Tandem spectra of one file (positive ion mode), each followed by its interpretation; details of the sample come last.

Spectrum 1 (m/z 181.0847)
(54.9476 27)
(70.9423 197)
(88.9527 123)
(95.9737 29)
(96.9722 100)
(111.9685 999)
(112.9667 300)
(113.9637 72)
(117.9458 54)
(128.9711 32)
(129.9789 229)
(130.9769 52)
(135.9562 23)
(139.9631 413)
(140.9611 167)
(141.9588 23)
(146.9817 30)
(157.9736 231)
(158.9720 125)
Best ion formula, uncertain: C10H13O3+. This spectrum alone may not be enough to confirm it. Much of the strong signal is not assigned to this ion. Eluted at 13 s.

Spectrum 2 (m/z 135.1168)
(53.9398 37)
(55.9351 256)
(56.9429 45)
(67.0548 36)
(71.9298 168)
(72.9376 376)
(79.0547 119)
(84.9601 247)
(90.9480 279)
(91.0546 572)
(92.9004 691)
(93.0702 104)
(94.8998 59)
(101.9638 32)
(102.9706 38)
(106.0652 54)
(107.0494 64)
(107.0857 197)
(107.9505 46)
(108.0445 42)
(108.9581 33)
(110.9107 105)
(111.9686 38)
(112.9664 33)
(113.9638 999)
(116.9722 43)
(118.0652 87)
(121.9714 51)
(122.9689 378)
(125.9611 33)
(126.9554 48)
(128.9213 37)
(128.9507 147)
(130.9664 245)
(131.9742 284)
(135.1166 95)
Mass differences fit C2H4 to 107.0857, C3H6 to 93.0702, C4H8 to 79.0547. Fragment formulas: 107.0857 C8H11+, 91.0546 C7H7+, 79.0547 C6H7+. Best ion formula, uncertain: C10H15+. Much of the strong signal is not assigned to this ion. Eluted at 13 s.

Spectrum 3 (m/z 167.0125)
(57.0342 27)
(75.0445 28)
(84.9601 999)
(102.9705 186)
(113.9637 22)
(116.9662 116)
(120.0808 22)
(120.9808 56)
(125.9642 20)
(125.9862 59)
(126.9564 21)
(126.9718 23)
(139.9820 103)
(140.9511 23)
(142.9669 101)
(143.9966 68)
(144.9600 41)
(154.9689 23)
Likely inorganic or metal-containing ion. Eluted at 17 s.

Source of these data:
MS platform: Q Exactive
Preparation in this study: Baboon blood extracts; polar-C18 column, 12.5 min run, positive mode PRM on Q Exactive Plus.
Run type: standard
Method: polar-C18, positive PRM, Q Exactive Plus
Dataset: Massive UTEP BB Pos PRM 04192019
Repository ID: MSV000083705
